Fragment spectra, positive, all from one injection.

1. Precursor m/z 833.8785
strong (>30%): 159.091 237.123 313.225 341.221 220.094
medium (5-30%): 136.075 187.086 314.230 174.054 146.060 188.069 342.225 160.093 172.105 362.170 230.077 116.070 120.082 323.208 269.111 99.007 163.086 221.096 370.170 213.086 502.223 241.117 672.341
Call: Fragments with one fitting formula: 136.075 C8H10NO+, 116.070 C5H10NO2+, 99.007 C4H3O3+. Possible markers: 136.075 (tyrosine immonium). No confident formula. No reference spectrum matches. RT 310 s.

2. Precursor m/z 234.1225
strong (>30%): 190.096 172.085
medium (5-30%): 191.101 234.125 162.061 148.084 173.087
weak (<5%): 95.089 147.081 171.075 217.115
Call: Fragments with one fitting formula: 172.085 C10H10N3+. Formula candidates: C12H16N3O2+ 0.10. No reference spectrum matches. RT 101 s.

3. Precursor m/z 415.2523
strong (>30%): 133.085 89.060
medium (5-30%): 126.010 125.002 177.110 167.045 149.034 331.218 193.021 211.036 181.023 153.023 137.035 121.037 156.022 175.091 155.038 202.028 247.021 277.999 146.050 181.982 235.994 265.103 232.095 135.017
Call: Likely Nonaethylene glycol, OCCOCCOCCOCCOCCOCCOCCOCCOCCO (C18H38O10, [M+H]+). RT 175 s.

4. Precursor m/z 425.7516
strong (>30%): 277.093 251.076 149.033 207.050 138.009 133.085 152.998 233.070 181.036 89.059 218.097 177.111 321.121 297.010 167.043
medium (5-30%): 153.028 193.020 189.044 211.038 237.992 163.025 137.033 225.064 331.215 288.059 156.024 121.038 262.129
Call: Fragments with one fitting formula: 153.028 C6H5N2O3+, 89.059 C4H9O2+. Possible markers: 89.059 (polyethylene glycol unit). No confident formula. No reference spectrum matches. RT 224 s.

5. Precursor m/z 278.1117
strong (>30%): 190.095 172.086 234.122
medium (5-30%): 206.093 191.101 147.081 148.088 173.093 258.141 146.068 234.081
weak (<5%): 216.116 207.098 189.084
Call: Formula candidates: C13H16N3O4+ 0.12. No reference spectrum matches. RT 71 s.

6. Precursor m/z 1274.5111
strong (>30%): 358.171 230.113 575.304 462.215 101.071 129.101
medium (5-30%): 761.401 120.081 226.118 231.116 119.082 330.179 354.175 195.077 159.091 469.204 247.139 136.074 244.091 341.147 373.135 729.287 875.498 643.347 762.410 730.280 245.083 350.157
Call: Fragments with one fitting formula: 159.091 C10H11N2+. Possible markers: 159.091 (tryptophan immonium). No confident formula. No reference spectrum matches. RT 318 s.

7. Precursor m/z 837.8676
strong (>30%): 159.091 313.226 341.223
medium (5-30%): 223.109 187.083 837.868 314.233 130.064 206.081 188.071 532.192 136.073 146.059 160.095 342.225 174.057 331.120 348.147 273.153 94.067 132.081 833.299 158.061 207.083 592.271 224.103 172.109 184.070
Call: Fragments with one fitting formula: 159.091 C10H11N2+, 132.081 C9H10N+, 130.064 C9H8N+. Possible markers: 159.091 (tryptophan immonium), 130.064 (indole methylene). No confident formula. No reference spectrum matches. RT 305 s.

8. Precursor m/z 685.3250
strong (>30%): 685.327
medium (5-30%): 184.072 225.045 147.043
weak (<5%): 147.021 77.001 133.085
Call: Formula candidates: C39H49N4O3S2+ 0.09. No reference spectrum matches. RT 487 s.

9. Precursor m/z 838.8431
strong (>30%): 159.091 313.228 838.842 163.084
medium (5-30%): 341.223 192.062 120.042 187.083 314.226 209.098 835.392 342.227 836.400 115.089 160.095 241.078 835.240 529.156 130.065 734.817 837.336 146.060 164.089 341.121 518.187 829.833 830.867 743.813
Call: Fragments with one fitting formula: 159.091 C10H11N2+, 130.065 C9H8N+. Possible markers: 159.091 (tryptophan immonium). No confident formula. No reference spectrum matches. RT 297 s.

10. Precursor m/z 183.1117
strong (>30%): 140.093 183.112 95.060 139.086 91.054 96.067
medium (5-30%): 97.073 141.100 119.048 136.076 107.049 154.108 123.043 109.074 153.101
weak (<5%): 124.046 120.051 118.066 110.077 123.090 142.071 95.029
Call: Neutral losses: C2H2O to 141.100. Formula candidates: C9H15N2O2+ 0.53. Under C9H15N2O2+: fragments: 153.101 C8H13N2O+, 139.086 C7H11N2O+, 136.076 C8H10NO+, 123.043 C7H7O2+, 119.048 C8H7O+, 107.049 C7H7O+, 95.060 C5H7N2+, 91.054 C7H7+. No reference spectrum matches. RT 20 s.

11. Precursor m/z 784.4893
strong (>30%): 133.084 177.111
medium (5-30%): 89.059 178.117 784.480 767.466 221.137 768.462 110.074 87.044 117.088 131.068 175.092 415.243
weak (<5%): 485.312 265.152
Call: Likely HO-PEG17-OH, OCCOCCOCCOCCOCCOCCOCCOCCOCCOCCOCCOCCOCCOCCOCCOCCOCCO (C34H70O18, [M+NH4]+). Class: Organooxygen compounds. RT 221 s.
Possible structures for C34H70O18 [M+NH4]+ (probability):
0.79 HO-PEG17-OH, OCCOCCOCCOCCOCCOCCOCCOCCOCCOCCOCCOCCOCCOCCOCCOCCOCCO
0.21 none of these
Peak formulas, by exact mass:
784.480 C34H74NO18+ (precursor)
415.243 C25H35O5+
221.137 C10H21O5+ from *CCOCCOCCOCCOCCO
177.111 C8H17O4+ from *CCOCCOCCOCCO
133.084 C6H13O3+ from *CCOCCOCCO
89.059 C4H9O2+ from *CCOCCO
87.044 C4H7O2+

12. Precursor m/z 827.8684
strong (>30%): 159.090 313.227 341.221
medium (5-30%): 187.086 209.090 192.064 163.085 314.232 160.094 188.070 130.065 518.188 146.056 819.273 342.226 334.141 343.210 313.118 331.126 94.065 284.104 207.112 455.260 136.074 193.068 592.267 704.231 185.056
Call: Fragments with one fitting formula: 130.065 C9H8N+, 94.065 C6H8N+. No confident formula. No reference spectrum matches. RT 296 s.

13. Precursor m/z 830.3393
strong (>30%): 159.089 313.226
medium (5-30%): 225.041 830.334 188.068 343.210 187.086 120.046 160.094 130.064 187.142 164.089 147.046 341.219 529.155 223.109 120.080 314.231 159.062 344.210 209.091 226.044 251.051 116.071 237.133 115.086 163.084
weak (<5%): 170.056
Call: Fragments with one fitting formula: 130.064 C9H8N+, 120.080 C8H10N+, 116.071 C5H10NO2+, 115.086 C5H11N2O+. No confident formula. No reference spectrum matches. RT 301 s.

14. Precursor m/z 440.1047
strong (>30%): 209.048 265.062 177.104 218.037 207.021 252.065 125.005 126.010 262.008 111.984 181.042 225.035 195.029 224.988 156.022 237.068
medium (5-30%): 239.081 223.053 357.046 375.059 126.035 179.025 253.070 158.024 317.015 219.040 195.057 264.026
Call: No confident formula. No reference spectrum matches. RT 199 s.

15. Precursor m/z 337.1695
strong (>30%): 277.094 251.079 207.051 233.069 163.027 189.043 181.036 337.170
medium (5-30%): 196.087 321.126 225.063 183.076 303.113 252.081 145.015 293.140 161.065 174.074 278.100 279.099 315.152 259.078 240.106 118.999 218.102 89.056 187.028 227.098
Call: Probably not a sample metabolite as such: calcium adduct ion, CaC17H29O4+. RT 208 s.

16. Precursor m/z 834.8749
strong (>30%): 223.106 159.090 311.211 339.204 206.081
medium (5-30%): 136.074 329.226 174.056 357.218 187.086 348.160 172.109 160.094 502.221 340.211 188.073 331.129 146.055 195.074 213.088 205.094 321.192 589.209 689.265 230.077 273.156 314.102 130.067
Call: Fragments with one fitting formula: 159.090 C10H11N2+. Possible markers: 159.090 (tryptophan immonium). No confident formula. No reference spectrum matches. RT 259 s.

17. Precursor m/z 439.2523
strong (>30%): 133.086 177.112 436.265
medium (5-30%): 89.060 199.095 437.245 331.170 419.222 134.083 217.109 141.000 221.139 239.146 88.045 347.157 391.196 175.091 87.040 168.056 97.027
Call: Tentative composition C20H39O10+. RT 227 s.
Possible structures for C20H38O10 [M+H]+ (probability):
0.10 C#COCCOCCOCCOCCOCCOCCOCCOCCOCCO
0.90 none of these
Peak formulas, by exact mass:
239.146 C10H23O6+
199.095 C10H15O4+
177.112 C8H17O4+
168.056 C12H8O+•
133.086 C6H13O3+
97.027 C5H5O2+
89.060 C4H9O2+

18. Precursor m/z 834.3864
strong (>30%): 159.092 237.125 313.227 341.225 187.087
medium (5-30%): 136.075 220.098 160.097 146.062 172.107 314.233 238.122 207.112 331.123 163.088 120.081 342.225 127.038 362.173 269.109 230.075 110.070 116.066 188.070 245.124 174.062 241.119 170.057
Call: Fragments with one fitting formula: 120.081 C8H10N+, 110.070 C5H8N3+. No confident formula. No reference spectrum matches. RT 311 s.

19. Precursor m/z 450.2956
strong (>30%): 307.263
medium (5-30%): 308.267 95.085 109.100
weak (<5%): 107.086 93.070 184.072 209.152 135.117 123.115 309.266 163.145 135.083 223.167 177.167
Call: Fragments with one fitting formula: 109.100 C8H13+, 95.085 C7H11+. Formula candidates: C24H40N3O5+ 0.19. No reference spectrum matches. RT 479 s.

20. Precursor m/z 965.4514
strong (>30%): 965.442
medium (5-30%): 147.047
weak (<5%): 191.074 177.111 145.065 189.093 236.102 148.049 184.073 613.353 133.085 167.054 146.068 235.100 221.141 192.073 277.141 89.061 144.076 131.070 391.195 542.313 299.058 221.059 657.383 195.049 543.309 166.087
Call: Fragments with one fitting formula: 131.070 C6H11O3+. No confident formula. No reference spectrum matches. RT 558 s.

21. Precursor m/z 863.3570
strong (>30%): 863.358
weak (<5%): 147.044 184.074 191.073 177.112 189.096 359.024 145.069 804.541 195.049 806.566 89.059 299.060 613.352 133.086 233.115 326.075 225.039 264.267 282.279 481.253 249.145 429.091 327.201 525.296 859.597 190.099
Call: Fragments with one fitting formula: 133.086 C6H13O3+, 89.059 C4H9O2+. Possible markers: 133.086 (polyethylene glycol unit), 89.059 (polyethylene glycol unit). No confident formula. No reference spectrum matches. RT 590 s.

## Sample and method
Organism or sample type: Homo sapiens
Instrument: maXis
Material: plasma
Project: S aureus infection biomarkers
